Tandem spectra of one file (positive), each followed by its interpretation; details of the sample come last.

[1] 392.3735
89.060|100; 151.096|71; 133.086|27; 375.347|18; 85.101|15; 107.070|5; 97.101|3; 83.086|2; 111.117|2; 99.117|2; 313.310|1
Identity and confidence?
Likely 2-[2-(2-hexadecoxyethoxy)ethoxy]ethanol, CCCCCCCCCCCCCCCCOCCOCCOCCO or a close isomer (C22H46O4, [M+NH4]+). Estimated probability 0.71. Retention time: 494 s.
Assigned peaks: 85.101 C6H13+; 107.070 C4H11O3+; 151.096 C6H15O4+; 375.347 C22H47O4+ (loss of NH3)
Ranked candidates for C22H46O4 [M+NH4]+: 2-[2-(2-hexadecoxyethoxy)ethoxy]ethanol, CCCCCCCCCCCCCCCCOCCOCCOCCO 71%; other 29%

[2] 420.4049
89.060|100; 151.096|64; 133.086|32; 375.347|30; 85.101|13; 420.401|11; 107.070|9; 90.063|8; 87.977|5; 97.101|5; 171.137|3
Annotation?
[M+NH4]+ of C24H50O4; a weak lead is 2-[2-(2-octadecoxyethoxy)ethoxy]ethanol, CCCCCCCCCCCCCCCCCCOCCOCCOCCO or something close to it. Class: Organooxygen compounds. Estimated probability 0.53. Retention time: 496 s.
Assigned peaks: 85.101 C6H13+; 97.101 C7H13+; 107.070 C4H11O3+; 151.096 C6H15O4+; 375.347 C22H47O4+ (loss of C2H7N); 420.401 C24H54NO4+ (precursor)
Ranked candidates for C24H50O4 [M+NH4]+: 2-[2-(2-octadecoxyethoxy)ethoxy]ethanol, CCCCCCCCCCCCCCCCCCOCCOCCOCCO 38%; CC(C)CCCCCCCCCCCCCCCOCCOCCOCCO (in silico) 3%; other 59%

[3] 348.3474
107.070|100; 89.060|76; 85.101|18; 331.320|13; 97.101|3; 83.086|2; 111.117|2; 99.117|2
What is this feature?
Ion C20H46NO3+, likely [M+NH4]+ of C20H42O3; structure open. Class: Organooxygen compounds. Estimated probability 0.79. Retention time: 498 s.
Assigned peaks: 85.101 C6H13+; 107.070 C4H11O3+; 331.320 C20H43O3+ (loss of NH3)
Ranked candidates for C20H42O3 [M+NH4]+: 2-(2-hexadecoxyethoxy)ethanol, CCCCCCCCCCCCCCCCOCCOCCO 45%; other 55%

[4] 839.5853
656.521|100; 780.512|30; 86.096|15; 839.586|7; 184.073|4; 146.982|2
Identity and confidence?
Precursor loses C3H9N to 780.512. Low-mass fragments fit 86.096 C5H12N+. Retention time: 501 s.

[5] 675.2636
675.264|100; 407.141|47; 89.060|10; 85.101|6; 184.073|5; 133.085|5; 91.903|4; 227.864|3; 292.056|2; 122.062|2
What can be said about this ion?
Low-mass fragments fit 89.060 C4H9O2+, 85.101 C6H13+. Often a marker: 89.060 (polyethylene glycol unit); isomers are possible. Retention time: 504 s.

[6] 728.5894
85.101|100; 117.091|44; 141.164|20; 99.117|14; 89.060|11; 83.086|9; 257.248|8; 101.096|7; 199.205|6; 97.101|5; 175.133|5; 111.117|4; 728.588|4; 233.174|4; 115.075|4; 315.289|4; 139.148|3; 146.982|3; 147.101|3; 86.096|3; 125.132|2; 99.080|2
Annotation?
Low-mass fragments fit 141.164 C10H21+, 117.091 C6H13O2+, 101.096 C6H13O+, 99.117 C7H15+, 97.101 C7H13+, 89.060 C4H9O2+, 85.101 C6H13+, 83.086 C6H11+. Retention time: 505 s.

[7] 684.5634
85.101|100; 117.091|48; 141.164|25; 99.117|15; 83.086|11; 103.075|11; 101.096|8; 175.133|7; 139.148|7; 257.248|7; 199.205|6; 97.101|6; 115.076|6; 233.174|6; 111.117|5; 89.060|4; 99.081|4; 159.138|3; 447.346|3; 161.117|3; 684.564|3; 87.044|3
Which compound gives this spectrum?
Ion C36H78NO10+, likely [M+NH4]+ of C36H74O10; structure open. Class: Organooxygen compounds. Estimated probability 0.78. Retention time: 509 s.
Assigned peaks: 83.086 C6H11+; 85.101 C6H13+; 97.101 C7H13+; 99.081 C6H11O+; 99.117 C7H15+; 101.096 C6H13O+; 103.075 C5H11O2+; 111.117 C8H15+; 115.076 C6H11O2+; 117.091 C6H13O2+; 139.148 C10H19+; 141.164 C10H21+; 175.133 C9H19O3+; 199.205 C13H27O+; 233.174 C12H25O4+; 257.248 C16H33O2+; 684.564 C36H78NO10+ (precursor)
Ranked candidates for C36H74O10 [M+NH4]+: CCCCCCCCCCOCC(C)OCC(C)OCC(C)OCC(C)OCC(C)OCC(C)OCC(C)OCCOCCOC (in silico) 7%; CCCCCCCCCCCCOCC(C)OCC(C)OCC(C)OCC(C)OCC(C)OCC(C)OCCOCCOCCO 5%; other 88%

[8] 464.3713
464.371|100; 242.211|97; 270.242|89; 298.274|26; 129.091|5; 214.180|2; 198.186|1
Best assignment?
Ranked ion formulas (unconfirmed): C28H50NO4+ (score 0.54, explains 100%). Under C28H50NO4+: peaks explained: 298.274 C18H36NO2+, 270.242 C16H32NO2+, 242.211 C14H28NO2+, 129.091 C7H13O2+. Retention time: 510 s.

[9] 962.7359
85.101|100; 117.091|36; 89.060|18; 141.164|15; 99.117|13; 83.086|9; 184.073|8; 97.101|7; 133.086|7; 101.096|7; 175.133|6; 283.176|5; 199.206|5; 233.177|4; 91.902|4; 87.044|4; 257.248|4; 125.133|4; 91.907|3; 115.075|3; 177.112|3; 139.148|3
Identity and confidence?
Low-mass fragments fit 141.164 C10H21+, 117.091 C6H13O2+, 101.096 C6H13O+, 99.117 C7H15+, 97.101 C7H13+, 89.060 C4H9O2+, 85.101 C6H13+, 83.086 C6H11+. Often a marker: 89.060 (polyethylene glycol unit); isomers are possible. Retention time: 512 s.

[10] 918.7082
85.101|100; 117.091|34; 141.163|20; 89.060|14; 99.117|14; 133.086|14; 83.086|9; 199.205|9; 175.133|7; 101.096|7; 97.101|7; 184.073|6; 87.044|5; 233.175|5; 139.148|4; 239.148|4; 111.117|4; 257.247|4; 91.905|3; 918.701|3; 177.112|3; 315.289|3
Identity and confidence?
Low-mass fragments fit 141.163 C10H21+, 117.091 C6H13O2+, 101.096 C6H13O+, 99.117 C7H15+, 97.101 C7H13+, 89.060 C4H9O2+, 87.044 C4H7O2+, 85.101 C6H13+, 83.086 C6H11+. Retention time: 516 s.

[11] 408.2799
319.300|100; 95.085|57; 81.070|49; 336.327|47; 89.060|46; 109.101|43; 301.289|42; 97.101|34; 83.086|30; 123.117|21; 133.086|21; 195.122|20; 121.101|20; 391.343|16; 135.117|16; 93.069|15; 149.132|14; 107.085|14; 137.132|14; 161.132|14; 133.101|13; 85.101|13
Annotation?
Low-mass fragments fit 161.132 C12H17+, 149.132 C11H17+, 137.132 C10H17+, 135.117 C10H15+, 123.117 C9H15+, 121.101 C9H13+, 109.101 C8H13+, 107.085 C8H11+, 97.101 C7H13+, 95.085 C7H11+, 93.069 C7H9+, 89.060 C4H9O2+, 85.101 C6H13+, 83.086 C6H11+, 81.070 C6H9+. Often a marker: 89.060 (polyethylene glycol unit); isomers are possible. Retention time: 518 s.

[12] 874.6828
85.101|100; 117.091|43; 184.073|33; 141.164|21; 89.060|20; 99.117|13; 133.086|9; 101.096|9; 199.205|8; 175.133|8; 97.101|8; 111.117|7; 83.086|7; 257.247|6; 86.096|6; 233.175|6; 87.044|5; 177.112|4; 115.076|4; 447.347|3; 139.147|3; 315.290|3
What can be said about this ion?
Low-mass fragments fit 141.164 C10H21+, 117.091 C6H13O2+, 111.117 C8H15+, 101.096 C6H13O+, 99.117 C7H15+, 97.101 C7H13+, 89.060 C4H9O2+, 87.044 C4H7O2+, 86.096 C5H12N+, 85.101 C6H13+, 83.086 C6H11+. Often a marker: 89.060 (polyethylene glycol unit); isomers are possible. Retention time: 519 s.

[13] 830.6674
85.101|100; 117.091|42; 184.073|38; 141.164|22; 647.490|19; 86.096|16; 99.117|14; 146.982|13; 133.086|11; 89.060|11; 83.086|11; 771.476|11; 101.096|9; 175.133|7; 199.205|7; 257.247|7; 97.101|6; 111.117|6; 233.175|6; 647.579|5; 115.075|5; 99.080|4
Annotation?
Low-mass fragments fit 141.164 C10H21+, 117.091 C6H13O2+, 111.117 C8H15+, 101.096 C6H13O+, 99.117 C7H15+, 97.101 C7H13+, 89.060 C4H9O2+, 86.096 C5H12N+, 85.101 C6H13+, 83.086 C6H11+. Retention time: 523 s.

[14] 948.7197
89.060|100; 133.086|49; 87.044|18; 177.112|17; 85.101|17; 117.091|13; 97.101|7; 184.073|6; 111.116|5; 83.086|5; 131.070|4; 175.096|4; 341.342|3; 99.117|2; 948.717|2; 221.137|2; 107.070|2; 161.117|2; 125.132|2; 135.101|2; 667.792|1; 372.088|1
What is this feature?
Ion C48H102NO16+, likely [M+NH4]+ of C48H98O16; structure open. Estimated probability 0.89. Retention time: 526 s.
Assigned peaks: 83.086 C6H11+; 85.101 C6H13+; 87.044 C4H7O2+; 89.060 C4H9O2+; 97.101 C7H13+; 111.116 C8H15+; 117.091 C6H13O2+; 131.070 C6H11O3+; 948.717 C48H102NO16+ (precursor)
Ranked candidates for C48H98O16 [M+NH4]+: CCCCCCCCCCCCCCCCCCOCCOCCOCCOCCOCCOCCOCCOCCOCCOCCOCCOCCOCCOCCOCCO 48%; other 52%

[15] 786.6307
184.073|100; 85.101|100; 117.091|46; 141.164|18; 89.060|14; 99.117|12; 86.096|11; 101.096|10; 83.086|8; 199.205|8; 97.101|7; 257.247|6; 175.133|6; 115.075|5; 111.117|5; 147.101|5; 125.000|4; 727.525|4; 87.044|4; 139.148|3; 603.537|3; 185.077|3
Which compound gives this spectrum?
Low-mass fragments fit 141.164 C10H21+, 117.091 C6H13O2+, 115.075 C6H11O2+, 111.117 C8H15+, 101.096 C6H13O+, 99.117 C7H15+, 97.101 C7H13+, 89.060 C4H9O2+, 86.096 C5H12N+, 85.101 C6H13+, 83.086 C6H11+. Retention time: 527 s.

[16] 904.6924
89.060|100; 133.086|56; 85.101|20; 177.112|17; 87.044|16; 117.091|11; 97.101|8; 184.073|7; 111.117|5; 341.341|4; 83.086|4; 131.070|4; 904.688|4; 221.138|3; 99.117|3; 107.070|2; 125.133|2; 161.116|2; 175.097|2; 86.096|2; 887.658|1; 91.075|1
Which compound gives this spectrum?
Ion C46H98NO15+, likely [M+NH4]+ of C46H94O15; structure open. Class: Organooxygen compounds. Estimated probability 0.88. Retention time: 530 s.
Assigned peaks: 83.086 C6H11+; 85.101 C6H13+; 87.044 C4H7O2+; 89.060 C4H9O2+; 97.101 C7H13+; 111.117 C8H15+; 117.091 C6H13O2+; 341.341 C22H45O2+; 904.688 C46H98NO15+ (precursor)
Ranked candidates for C46H94O15 [M+NH4]+: CCCCCCCCCCCCCCCCCCOCCOCCOCCOCCOCCOCCOCCOCCOCCOCCOCCOCCOCCOCCO 48%; other 52%

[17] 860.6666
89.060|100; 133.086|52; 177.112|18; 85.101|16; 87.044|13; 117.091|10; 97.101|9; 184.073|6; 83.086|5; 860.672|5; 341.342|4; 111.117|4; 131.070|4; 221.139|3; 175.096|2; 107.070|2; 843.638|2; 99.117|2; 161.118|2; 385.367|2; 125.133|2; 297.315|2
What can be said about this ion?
[M+NH4]+ of C44H90O14; a weak lead is CCCCCCCCCCCCCCCCCCOCCOCCOCCOCCOCCOCCOCCOCCOCCOCCOCCOCCOCCO or something close to it. Class: Organooxygen compounds. Estimated probability 0.60. Retention time: 532 s.
Assigned peaks: 83.086 C6H11+; 85.101 C6H13+; 87.044 C4H7O2+; 89.060 C4H9O2+; 97.101 C7H13+; 111.117 C8H15+; 117.091 C6H13O2+; 341.342 C22H45O2+; 860.672 C44H94NO14+ (precursor)
Ranked candidates for C44H90O14 [M+NH4]+: CCCCCCCCCCCCCCCCCCOCCOCCOCCOCCOCCOCCOCCOCCOCCOCCOCCOCCOCCO 60%; other 40%

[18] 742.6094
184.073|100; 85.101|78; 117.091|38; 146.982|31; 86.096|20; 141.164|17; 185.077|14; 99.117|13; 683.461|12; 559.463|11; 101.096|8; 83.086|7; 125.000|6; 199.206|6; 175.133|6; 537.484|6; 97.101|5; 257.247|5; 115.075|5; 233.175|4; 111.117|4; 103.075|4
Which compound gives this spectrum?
Low-mass fragments fit 141.164 C10H21+, 117.091 C6H13O2+, 101.096 C6H13O+, 99.117 C7H15+, 97.101 C7H13+, 86.096 C5H12N+, 85.101 C6H13+, 83.086 C6H11+. Retention time: 537 s.

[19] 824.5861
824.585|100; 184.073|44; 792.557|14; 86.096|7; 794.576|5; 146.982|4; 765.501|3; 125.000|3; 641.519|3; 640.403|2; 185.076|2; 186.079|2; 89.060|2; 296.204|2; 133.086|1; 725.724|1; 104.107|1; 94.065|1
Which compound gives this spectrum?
Precursor loses CH2O to 794.576. Low-mass fragments fit 86.096 C5H12N+. Retention time: 538 s.

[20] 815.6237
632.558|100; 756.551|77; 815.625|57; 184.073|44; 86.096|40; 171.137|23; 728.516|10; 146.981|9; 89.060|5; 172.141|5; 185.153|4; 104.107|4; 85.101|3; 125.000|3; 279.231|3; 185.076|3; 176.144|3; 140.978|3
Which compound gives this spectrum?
Ion C43H89N2NaO8P+, likely [M+Na]+ of C43H89N2O8P; structure open. Class: Sphingolipids. Estimated probability 0.75. Retention time: 541 s.
Assigned peaks: 86.096 C5H12N+; 146.981 C2H5NaO4P+; 171.137 C10H19O2+; 185.153 C11H21O2+; 632.558 C38H75NNaO4+; 756.551 C40H80NNaO8P+ (loss of C3H9N); 815.625 C43H89N2NaO8P+ (precursor)

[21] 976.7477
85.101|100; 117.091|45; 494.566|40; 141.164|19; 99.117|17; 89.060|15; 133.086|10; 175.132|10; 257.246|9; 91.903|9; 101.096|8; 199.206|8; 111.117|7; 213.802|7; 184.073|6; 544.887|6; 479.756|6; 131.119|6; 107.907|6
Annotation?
Low-mass fragments fit 141.164 C10H21+, 111.117 C8H15+, 101.096 C6H13O+, 99.117 C7H15+, 89.060 C4H9O2+, 85.101 C6H13+. Often a marker: 89.060 (polyethylene glycol unit); isomers are possible. Retention time: 541 s.

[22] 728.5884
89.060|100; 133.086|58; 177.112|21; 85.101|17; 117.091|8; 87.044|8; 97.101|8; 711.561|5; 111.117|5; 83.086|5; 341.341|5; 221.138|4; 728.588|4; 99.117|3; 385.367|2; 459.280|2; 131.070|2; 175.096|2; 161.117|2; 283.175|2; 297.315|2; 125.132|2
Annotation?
[M+NH4]+ of C38H78O11; a weak lead is CCCCCCCCCCCCCCCCCCOCCOCCOCCOCCOCCOCCOCCOCCOCCOCCO or something close to it. Class: Organooxygen compounds. Estimated probability 0.53. Retention time: 543 s.
Assigned peaks: 83.086 C6H11+; 85.101 C6H13+; 87.044 C4H7O2+; 97.101 C7H13+; 111.117 C8H15+; 117.091 C6H13O2+; 341.341 C22H45O2+; 711.561 C38H79O11+ (loss of NH3); 728.588 C38H82NO11+ (precursor)
Ranked candidates for C38H78O11 [M+NH4]+: CCCCCCCCCCCCCCCCCCOCCOCCOCCOCCOCCOCCOCCOCCOCCOCCO 53%; other 47%

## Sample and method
Organism: Tunicata
MS platform: Q Exactive
Preparation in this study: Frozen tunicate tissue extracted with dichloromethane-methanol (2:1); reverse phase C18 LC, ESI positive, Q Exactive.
Sample metadata: strain: Didemnum sp - Orange; extract: dichloromethane-methanol (2:1); material: tunicate tissue; method: C18 reverse phase, ESI positive, Q Exactive
Study: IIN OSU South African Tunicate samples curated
